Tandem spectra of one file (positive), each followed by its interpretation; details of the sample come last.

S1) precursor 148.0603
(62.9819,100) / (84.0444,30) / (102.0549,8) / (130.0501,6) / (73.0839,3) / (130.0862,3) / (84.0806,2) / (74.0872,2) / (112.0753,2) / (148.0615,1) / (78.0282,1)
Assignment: The ion is C5H10NO4+. Much of the strong signal is not assigned to this ion. The spectrum may be mixed. Retention 666 s. Collision energy 40.

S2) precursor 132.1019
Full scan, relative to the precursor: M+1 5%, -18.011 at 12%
(86.0964,100) "C5H12N+ loss of CH2O2" / (69.0699,5) "C5H9+ loss of CH5NO2" / (132.1017,1) "C6H14NO2+ precursor" / (120.9297,1)
Assignment: Likely formula C6H13NO2 ([M+H]+, ion C6H14NO2+). Estimated probability 0.82. Retention 666 s. Collision energy 40.
Possible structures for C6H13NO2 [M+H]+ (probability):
  Leucine, CC(C)CC(N)C(=O)O 16%
  Isoleucine, CCC(C)C(N)C(=O)O 10%
  Norleucine, CCCCC(N)C(=O)O 4%
  not listed 70%

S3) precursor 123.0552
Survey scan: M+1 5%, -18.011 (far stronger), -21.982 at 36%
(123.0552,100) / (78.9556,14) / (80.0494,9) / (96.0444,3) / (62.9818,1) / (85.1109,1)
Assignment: Likely formula C6H6N2O ([M+H]+, ion C6H7N2O+). Retention 670 s. Collision energy 40.

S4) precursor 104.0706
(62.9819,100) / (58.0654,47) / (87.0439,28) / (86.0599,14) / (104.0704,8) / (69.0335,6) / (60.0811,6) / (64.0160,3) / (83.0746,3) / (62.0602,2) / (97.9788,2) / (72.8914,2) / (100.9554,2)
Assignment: The ion is C4H10NO2+. A better scan would help confirm this. The spectrum may be mixed. Retention 666 s. Collision energy 40.

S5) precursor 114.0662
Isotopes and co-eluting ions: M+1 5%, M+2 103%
(114.0662,100) "C4H8N3O+ precursor" / (86.0712,16) "C3H8N3+ loss of CO" / (79.0541,2) / (72.0443,1) "C3H6NO+ loss of CH2N2" / (68.0497,1) / (83.9228,1)
Assignment: Likely formula C4H7N3O ([M+H]+, ion C4H8N3O+). Estimated probability 0.89. Retention 664 s. Collision energy 40.
Possible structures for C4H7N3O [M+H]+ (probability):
  Creatinine, Cn1cc(O)nc1N 14%
  not listed 86%

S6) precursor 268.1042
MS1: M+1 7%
(136.0618,100) "C5H6N5+" / (62.9819,33) / (144.9273,10) / (128.9537,10) / (104.9922,5) / (55.0182,2) / (163.9574,1)
Assignment: [M+H]+ of C10H13N5O4; a weak lead is Adenosine, Nc1ncnc2c1ncn2C1OC(CO)C(O)C1O or something close to it. A better scan would help confirm this. Estimated probability 0.55. Retention 668 s. Collision energy 40.
Possible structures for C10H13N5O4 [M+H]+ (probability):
  Adenosine, Nc1ncnc2c1ncn2C1OC(CO)C(O)C1O 29%
  not listed 71%

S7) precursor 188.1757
(72.0808,100) "C4H10N+" / (100.0757,94) "C5H10NO+ loss of C4H12N2" / (171.1490,15) "C9H19N2O+ loss of NH3" / (104.9921,9) / (105.9955,8) / (117.1022,6) "C5H13N2O+ loss of C4H9N" / (107.0857,3) / (188.1754,3) "C9H22N3O+ precursor" / (72.0443,3) / (125.0959,3) / (170.1180,2) / (128.9542,2)
Assignment: Likely N8-Acetylspermidine, CC(=O)NCCCCNCCCN or a close isomer (C9H21N3O, [M+H]+). Class: Carboximidic acids and derivatives. Estimated probability 0.70. The spectrum may be mixed. Retention 668 s. Collision energy 40.
Possible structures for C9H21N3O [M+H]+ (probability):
  N1-Acetylspermidine, CC(=O)NCCCNCCCCN 30%
  N8-Acetylspermidine, CC(=O)NCCCCNCCCN 6%
  not listed 64%

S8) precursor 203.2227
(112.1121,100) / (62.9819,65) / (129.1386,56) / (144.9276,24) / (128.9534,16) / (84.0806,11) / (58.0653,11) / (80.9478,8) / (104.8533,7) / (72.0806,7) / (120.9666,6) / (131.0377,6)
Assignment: Tentatively Spermine, NCCCNCCCCNCCCN (C10H26N4, [M+H]+). Much of the strong signal is not assigned to this ion. The spectrum may be mixed. Retention 670 s. Collision energy 40.

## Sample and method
Species: Homo sapiens
Acquired on: Thermo Q Exactive Plus Orbitrap
Study design: Metabolomics of myeloid cells isolated from glioblastoma patients, comparing tumor-infiltrating cells with peripheral blood cells. The study examines the creatine pathway in tumor-associated myeloid cells.
Clinical group: glioblastoma
Material: peripheral blood myeloid cells
Sample metadata: chromatography: HILIC; Water''s Xbridge amide (100 x 3mm, 3.5 um); treatment: PBMC
Dataset: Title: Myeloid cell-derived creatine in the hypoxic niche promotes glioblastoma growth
